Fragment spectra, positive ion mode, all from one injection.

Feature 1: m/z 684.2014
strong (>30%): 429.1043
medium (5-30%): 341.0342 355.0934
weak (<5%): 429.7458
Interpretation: Reads as siloxane background ion. This scan alone may not settle the call. Confidence 0.93. Eluted at 51.5 min.

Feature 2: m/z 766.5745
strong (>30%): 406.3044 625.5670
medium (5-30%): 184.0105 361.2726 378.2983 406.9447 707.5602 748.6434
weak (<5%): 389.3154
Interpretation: Best ion formula, uncertain: C44H81NO7P+. This scan alone may not settle the call. Eluted at 51.5 min.

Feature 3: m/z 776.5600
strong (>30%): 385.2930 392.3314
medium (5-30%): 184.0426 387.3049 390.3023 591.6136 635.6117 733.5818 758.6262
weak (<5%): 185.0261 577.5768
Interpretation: Best ion formula, uncertain: C45H79NO7P+. This scan alone may not settle the call. Confidence 0.67. Eluted at 51.6 min.

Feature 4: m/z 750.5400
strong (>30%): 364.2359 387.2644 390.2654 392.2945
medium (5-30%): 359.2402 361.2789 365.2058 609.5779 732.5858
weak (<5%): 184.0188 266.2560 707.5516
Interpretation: Best ion formula, uncertain: C43H77NO7P+. Confidence 0.71. Eluted at 51.7 min.

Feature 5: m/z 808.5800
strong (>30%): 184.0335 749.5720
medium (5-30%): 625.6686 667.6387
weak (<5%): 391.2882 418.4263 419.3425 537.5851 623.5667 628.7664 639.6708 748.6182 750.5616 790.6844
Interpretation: Best ion formula, uncertain: C46H83NO8P+. This scan alone may not settle the call. Eluted at 51.7 min.

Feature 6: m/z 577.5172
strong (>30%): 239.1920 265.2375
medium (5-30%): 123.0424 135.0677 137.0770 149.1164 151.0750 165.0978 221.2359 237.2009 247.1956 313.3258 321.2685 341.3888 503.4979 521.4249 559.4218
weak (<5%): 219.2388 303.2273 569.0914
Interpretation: Ion formula C37H69O4+; adduct and structure open. This scan alone may not settle the call. Much of the strong signal is not assigned to this ion. Eluted at 51.8 min.

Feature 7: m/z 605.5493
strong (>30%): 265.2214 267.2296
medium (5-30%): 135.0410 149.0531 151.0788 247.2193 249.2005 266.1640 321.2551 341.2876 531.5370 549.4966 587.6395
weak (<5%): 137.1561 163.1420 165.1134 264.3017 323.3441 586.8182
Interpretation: Best ion formula, uncertain: C39H73O4+. This scan alone may not settle the call. Eluted at 52.3 min.

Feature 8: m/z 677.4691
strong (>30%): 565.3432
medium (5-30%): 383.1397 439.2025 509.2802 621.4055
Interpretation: Mass differences fit C4H8 to 621.4055. Best ion formula, uncertain: C43H66O4P+. Confidence 0.52. Eluted at 52.3 min.

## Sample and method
Source: Homo sapiens
Acquired on: LTQ Orbitrap Velos
Preparation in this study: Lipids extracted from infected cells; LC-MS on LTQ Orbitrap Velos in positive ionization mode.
Run details: time: 0 h post-infection; method: lipidomics, positive ionization, LTQ Orbitrap Velos; material: cells; dose: MOI 5; strain: 2B4; treatment: mock infection
Data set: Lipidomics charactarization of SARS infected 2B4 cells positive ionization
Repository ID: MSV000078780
